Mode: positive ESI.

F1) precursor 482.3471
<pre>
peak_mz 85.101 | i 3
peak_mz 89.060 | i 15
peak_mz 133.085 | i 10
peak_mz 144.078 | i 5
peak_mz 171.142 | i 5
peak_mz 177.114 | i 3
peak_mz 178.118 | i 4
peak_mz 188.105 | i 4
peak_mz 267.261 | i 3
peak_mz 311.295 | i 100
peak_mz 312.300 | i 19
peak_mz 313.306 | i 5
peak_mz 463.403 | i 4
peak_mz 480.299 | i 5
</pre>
Small ions: 89.060 C4H9O2+. Commonly read as 89.060 (polyethylene glycol unit), though other structures fit. Candidate ion formulas, none certain: C27H48NO6+ (score 0.61, explains 63%). Elutes at 476 s.

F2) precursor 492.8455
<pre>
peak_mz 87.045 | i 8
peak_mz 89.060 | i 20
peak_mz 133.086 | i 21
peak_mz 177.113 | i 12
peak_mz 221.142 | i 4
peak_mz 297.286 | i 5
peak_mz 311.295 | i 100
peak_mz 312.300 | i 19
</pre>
Small ions: 89.060 C4H9O2+. Commonly read as 89.060 (polyethylene glycol unit), though other structures fit. Elutes at 477 s.

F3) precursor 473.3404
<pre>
peak_mz 87.046 | i 3
peak_mz 89.060 | i 29
peak_mz 95.085 | i 4 | assignment C7H11+
peak_mz 102.069 | i 3
peak_mz 131.069 | i 4
peak_mz 133.087 | i 28
peak_mz 177.115 | i 12
peak_mz 221.139 | i 5
peak_mz 227.199 | i 4
peak_mz 267.267 | i 5 | assignment C18H35O+
peak_mz 311.296 | i 100 | assignment C20H39O2+ (C11H7Na lost)
peak_mz 312.299 | i 22
</pre>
[M+Na]+ of C31H46O2; probably Phylloquinone, CC(=CCC1=C(C)C(=O)c2ccccc2C1=O)CCCC(C)CCCC(C)CCCC(C)C or a near isomer. A better scan would help confirm this. Elutes at 477 s.
Structure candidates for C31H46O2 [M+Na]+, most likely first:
  Phylloquinone, CC(=CCC1=C(C)C(=O)c2ccccc2C1=O)CCCC(C)CCCC(C)CCCC(C)C 0.41
  not listed 0.59

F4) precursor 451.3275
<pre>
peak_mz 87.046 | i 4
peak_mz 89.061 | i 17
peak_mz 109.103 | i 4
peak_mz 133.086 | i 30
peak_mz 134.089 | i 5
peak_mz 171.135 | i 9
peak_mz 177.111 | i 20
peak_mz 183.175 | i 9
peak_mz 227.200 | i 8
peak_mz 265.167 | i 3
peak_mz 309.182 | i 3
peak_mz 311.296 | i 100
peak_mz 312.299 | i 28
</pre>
Candidate ion formulas, none certain: C23H47O8+ (score 0.32, explains 46%). Elutes at 477 s.

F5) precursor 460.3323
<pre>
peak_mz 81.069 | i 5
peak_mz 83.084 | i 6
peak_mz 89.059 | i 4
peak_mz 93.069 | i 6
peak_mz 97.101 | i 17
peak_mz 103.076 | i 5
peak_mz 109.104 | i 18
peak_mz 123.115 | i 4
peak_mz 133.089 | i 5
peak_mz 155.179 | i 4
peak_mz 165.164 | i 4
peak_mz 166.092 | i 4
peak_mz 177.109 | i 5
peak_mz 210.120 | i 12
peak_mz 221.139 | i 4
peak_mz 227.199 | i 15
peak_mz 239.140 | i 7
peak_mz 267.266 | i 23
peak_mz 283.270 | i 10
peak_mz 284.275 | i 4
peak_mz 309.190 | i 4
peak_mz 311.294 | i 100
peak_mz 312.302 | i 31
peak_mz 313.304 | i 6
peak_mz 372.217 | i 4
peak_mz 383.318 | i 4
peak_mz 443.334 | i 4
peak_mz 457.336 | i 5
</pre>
Small ions: 103.076 C5H11O2+, 97.101 C7H13+, 93.069 C7H9+, 83.084 C6H11+, 81.069 C6H9+. Candidate ion formulas, none certain: C30H42N3O+ (score 0.50, explains 63%). Elutes at 477 s.

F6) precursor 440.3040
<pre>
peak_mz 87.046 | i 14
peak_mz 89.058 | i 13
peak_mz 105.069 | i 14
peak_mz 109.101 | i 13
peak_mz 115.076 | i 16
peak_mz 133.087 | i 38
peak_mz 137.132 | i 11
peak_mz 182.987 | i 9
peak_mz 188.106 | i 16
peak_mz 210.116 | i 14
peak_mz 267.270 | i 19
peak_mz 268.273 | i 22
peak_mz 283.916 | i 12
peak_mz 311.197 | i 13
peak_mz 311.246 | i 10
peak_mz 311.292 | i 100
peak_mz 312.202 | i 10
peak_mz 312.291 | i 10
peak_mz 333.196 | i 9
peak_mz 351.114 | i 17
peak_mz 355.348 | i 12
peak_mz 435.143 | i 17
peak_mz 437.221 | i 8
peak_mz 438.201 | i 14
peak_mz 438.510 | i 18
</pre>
Small ions: 137.132 C10H17+, 115.076 C6H11O2+, 109.101 C8H13+. Elutes at 478 s.

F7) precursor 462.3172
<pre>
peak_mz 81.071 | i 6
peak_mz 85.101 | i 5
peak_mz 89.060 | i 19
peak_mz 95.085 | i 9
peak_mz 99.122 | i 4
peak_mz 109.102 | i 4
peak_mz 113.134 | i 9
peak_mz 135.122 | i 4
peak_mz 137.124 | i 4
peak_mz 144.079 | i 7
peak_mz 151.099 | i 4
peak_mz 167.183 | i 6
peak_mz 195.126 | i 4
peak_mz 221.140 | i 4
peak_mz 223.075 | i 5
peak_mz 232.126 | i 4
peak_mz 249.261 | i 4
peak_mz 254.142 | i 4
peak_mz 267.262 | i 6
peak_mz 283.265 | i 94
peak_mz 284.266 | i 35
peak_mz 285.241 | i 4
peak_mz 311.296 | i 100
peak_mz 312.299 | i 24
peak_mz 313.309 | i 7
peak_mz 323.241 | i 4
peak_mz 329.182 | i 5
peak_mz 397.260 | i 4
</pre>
Small ions: 95.085 C7H11+, 89.060 C4H9O2+. Commonly read as 89.060 (polyethylene glycol unit), though other structures fit. Elutes at 479 s.

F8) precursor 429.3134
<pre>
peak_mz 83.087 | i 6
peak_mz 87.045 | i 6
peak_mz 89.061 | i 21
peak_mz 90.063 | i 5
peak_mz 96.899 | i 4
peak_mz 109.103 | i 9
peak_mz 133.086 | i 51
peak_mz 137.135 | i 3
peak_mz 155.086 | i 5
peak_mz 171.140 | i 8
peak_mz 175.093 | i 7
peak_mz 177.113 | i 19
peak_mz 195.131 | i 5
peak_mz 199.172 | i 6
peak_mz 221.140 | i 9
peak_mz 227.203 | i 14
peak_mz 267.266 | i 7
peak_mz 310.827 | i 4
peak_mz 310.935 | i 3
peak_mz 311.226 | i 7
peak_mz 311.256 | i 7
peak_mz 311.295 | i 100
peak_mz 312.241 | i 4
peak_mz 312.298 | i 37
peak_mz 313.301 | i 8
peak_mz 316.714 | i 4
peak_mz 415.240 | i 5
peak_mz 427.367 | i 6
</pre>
Tentative composition C26H41N2O3+. A better scan would help confirm this. Elutes at 480 s.

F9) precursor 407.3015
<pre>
peak_mz 85.102 | i 11
peak_mz 87.045 | i 7
peak_mz 89.062 | i 56
peak_mz 109.101 | i 6 | assignment C8H13+
peak_mz 111.120 | i 6
peak_mz 113.134 | i 8
peak_mz 124.081 | i 10
peak_mz 133.090 | i 27
peak_mz 138.097 | i 8
peak_mz 153.166 | i 7
peak_mz 171.140 | i 17
peak_mz 177.113 | i 35
peak_mz 179.167 | i 9
peak_mz 215.000 | i 6
peak_mz 219.117 | i 7
peak_mz 219.217 | i 8
peak_mz 221.140 | i 19
peak_mz 250.261 | i 6
peak_mz 267.267 | i 15 | assignment C18H35O+ (C3H8O6 lost)
peak_mz 309.185 | i 6
peak_mz 311.156 | i 8
peak_mz 311.255 | i 8
peak_mz 311.293 | i 100 | assignment C20H39O2+ (CH4O5 lost)
peak_mz 312.264 | i 6
peak_mz 312.301 | i 19
peak_mz 327.202 | i 11
peak_mz 371.224 | i 6
peak_mz 387.323 | i 6
</pre>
Tentative composition C21H43O7+. A better scan would help confirm this. Elutes at 481 s.

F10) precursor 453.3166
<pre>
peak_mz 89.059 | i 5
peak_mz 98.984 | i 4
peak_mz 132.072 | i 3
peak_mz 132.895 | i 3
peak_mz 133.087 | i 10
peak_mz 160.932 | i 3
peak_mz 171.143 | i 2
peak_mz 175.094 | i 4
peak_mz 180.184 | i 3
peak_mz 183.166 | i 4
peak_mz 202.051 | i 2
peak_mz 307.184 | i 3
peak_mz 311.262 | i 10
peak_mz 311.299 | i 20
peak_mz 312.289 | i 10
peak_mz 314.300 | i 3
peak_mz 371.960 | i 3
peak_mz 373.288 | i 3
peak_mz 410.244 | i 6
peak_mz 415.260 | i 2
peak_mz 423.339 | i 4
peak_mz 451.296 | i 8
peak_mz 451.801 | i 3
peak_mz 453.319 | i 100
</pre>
Tentative composition C24H46NaO6+. A better scan would help confirm this. Elutes at 482 s.

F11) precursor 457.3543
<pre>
peak_mz 103.040 | i 9
peak_mz 133.089 | i 10
peak_mz 146.106 | i 10
peak_mz 177.109 | i 8
peak_mz 191.006 | i 8
peak_mz 199.142 | i 14
peak_mz 246.038 | i 8
peak_mz 265.168 | i 6
peak_mz 308.231 | i 10
peak_mz 311.294 | i 100 | assignment C20H39O2+ (C6H10O4 lost)
peak_mz 312.296 | i 9
peak_mz 313.296 | i 10
peak_mz 318.256 | i 8
peak_mz 389.248 | i 13
peak_mz 415.317 | i 9
peak_mz 454.323 | i 8
peak_mz 455.314 | i 15
</pre>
Tentative composition C26H49O6+. A better scan would help confirm this. Elutes at 486 s.

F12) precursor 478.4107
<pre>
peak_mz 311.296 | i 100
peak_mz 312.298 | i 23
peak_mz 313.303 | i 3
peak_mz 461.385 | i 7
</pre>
The ion is C26H56NO6+. Some main peaks are unassigned, so the spectrum may be mixed. Elutes at 492 s.

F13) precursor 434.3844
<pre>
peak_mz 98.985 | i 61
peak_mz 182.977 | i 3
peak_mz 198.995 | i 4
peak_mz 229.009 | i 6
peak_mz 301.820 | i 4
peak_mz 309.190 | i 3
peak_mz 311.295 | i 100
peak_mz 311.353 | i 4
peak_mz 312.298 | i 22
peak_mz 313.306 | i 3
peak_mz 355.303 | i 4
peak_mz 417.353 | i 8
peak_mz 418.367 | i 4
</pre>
The ion is C24H52NO5+. Some main peaks are unassigned, so the spectrum may be mixed. Elutes at 493 s.

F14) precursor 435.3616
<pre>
peak_mz 83.089 | i 5
peak_mz 98.984 | i 100 | assignment H4O4P+
peak_mz 116.996 | i 34
peak_mz 123.111 | i 5
peak_mz 136.089 | i 8
peak_mz 177.170 | i 4
peak_mz 179.006 | i 14
peak_mz 194.975 | i 5
peak_mz 194.996 | i 11
peak_mz 196.989 | i 5
peak_mz 197.015 | i 7
peak_mz 198.006 | i 7
peak_mz 199.989 | i 5
peak_mz 207.101 | i 5
peak_mz 210.996 | i 7
peak_mz 211.990 | i 5
peak_mz 227.201 | i 6
peak_mz 228.997 | i 5
peak_mz 230.002 | i 4
peak_mz 267.168 | i 8
peak_mz 268.168 | i 5
peak_mz 283.113 | i 5
peak_mz 283.253 | i 4
peak_mz 311.301 | i 25
peak_mz 312.298 | i 6
peak_mz 325.281 | i 4
peak_mz 418.411 | i 6
peak_mz 433.335 | i 7
</pre>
[M+H]+ of C24H51O4P; best candidate, uncertain: Tris(2-ethylhexyl)phosphate, CCCCC(CC)COP(=O)(OCC(CC)CCCC)OCC(CC)CCCC. Class: Organic phosphoric acids and derivatives. A better scan would help confirm this. Elutes at 497 s.
Structure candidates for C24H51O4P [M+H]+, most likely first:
  Tris(2-ethylhexyl)phosphate, CCCCC(CC)COP(=O)(OCC(CC)CCCC)OCC(CC)CCCC 0.53
  not listed 0.47

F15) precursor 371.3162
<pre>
peak_mz 83.050 | i 3
peak_mz 93.070 | i 5 | assignment C7H9+
peak_mz 101.060 | i 17 | assignment C5H9O2+
peak_mz 111.045 | i 13 | assignment C6H7O2+
peak_mz 113.137 | i 5
peak_mz 127.098 | i 3
peak_mz 129.055 | i 100 | assignment C6H9O3+
peak_mz 130.061 | i 4
peak_mz 139.018 | i 3
peak_mz 139.095 | i 3
peak_mz 145.027 | i 4
peak_mz 147.064 | i 28
peak_mz 148.070 | i 6
peak_mz 151.083 | i 4
peak_mz 161.061 | i 5
peak_mz 169.092 | i 6
peak_mz 241.177 | i 9
peak_mz 248.253 | i 4
peak_mz 259.189 | i 4 | assignment C14H27O4+ (C8H16 lost)
peak_mz 260.200 | i 3
peak_mz 351.213 | i 4
peak_mz 352.357 | i 5
peak_mz 369.314 | i 8
</pre>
The ion is C22H43O4+. A better scan would help confirm this. Elutes at 502 s.

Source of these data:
Organism or sample type: Homo sapiens
MS platform: maXis impact HD
This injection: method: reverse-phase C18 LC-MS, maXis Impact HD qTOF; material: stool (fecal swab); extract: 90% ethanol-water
Study: American Gut Phase 1 - Metabolomics
